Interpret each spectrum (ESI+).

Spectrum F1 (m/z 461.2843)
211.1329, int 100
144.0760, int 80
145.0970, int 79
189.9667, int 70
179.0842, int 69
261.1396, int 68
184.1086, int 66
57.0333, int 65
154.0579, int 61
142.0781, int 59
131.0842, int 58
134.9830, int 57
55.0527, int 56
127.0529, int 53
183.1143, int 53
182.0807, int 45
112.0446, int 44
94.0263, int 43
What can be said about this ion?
Small ions: 57.0333 C3H5O+, 55.0527 C4H7+. RT = 1.8 min

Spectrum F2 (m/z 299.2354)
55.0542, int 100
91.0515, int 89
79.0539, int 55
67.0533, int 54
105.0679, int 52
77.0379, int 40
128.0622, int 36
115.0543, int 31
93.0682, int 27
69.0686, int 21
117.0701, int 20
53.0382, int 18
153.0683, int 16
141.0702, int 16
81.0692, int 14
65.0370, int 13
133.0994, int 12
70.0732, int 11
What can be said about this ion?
Tentative composition C21H31O+. Confidence 0.69. RT = 1.9 min.
Assigned peaks: 53.0382 = C4H5+; 55.0542 = C4H7+; 65.0370 = C5H5+; 67.0533 = C5H7+; 69.0686 = C5H9+; 77.0379 = C6H5+; 79.0539 = C6H7+; 81.0692 = C6H9+; 93.0682 = C7H9+; 105.0679 = C8H9+; 115.0543 = C9H7+; 117.0701 = C9H9+; 133.0994 = C10H13+; 141.0702 = C11H9+; 153.0683 = C12H9+

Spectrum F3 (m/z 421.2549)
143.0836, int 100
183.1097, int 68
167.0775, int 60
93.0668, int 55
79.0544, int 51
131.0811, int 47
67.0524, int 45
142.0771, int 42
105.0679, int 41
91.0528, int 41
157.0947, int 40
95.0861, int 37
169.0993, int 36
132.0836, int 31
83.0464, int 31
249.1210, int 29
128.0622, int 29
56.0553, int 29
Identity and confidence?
Tentative composition C24H37O6+. Much of the strong signal is not assigned to this ion. RT = 1.5 min

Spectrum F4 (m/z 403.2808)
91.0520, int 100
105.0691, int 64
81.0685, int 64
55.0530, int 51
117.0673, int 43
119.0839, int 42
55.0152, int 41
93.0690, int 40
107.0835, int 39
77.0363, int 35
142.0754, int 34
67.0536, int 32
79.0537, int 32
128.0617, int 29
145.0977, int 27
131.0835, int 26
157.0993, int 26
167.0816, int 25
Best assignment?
Tentative composition C25H39O4+. This ion alone may not settle the call. Much of the strong signal is not assigned to this ion. RT = 1.8 min

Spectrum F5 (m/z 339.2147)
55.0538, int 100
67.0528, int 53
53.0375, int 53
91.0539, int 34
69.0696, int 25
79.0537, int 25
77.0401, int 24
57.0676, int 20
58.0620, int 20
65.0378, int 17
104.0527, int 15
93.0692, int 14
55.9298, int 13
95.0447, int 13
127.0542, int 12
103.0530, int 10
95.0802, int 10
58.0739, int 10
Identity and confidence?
Likely formula C19H30O5 ([M+H]+, ion C19H31O5+). Confidence 0.83. RT = 2.4 min.
Assigned peaks: 53.0375 = C4H5+; 55.0538 = C4H7+; 65.0378 = C5H5+; 67.0528 = C5H7+; 69.0696 = C5H9+; 79.0537 = C6H7+; 91.0539 = C7H7+; 93.0692 = C7H9+; 103.0530 = C8H7+; 127.0542 = C10H7+

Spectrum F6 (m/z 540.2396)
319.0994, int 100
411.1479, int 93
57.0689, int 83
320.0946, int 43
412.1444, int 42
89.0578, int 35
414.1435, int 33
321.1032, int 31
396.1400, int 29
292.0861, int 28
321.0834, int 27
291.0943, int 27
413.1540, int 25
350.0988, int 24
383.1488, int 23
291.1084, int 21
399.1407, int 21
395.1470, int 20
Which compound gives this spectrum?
Small ions: 89.0578 C4H9O2+, 57.0689 C4H9+. RT = 2.8 min

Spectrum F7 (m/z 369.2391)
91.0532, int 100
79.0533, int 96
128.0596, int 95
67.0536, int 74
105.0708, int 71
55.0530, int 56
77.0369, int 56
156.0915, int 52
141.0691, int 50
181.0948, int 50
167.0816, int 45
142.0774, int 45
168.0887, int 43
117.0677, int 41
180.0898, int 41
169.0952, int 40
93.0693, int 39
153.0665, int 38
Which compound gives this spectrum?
Tentative composition C24H33O3+. This ion alone may not settle the call. Much of the strong signal is not assigned to this ion. RT = 1.8 min

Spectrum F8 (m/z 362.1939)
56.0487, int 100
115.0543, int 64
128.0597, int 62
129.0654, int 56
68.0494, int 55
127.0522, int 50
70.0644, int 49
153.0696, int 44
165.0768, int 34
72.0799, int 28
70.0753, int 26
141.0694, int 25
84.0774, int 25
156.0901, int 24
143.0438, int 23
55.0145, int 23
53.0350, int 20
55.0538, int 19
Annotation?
Small ions: 115.0543 C9H7+, 72.0799 C4H10N+, 70.0644 C4H8N+, 68.0494 C4H6N+, 56.0487 C3H6N+, 55.0538 C4H7+. RT = 1.4 min

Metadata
Organism: Antarctic bacteria
MS platform: Agilent QTOF
Preparation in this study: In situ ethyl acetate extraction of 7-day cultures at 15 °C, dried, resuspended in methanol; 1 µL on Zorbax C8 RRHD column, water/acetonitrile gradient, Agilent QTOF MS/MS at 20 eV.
Medium: CGA
Data set: Genomic and metabolomic analysis of Antarctic bacteria revealed culture and elicitation conditions for the production of antimicrobial compounds
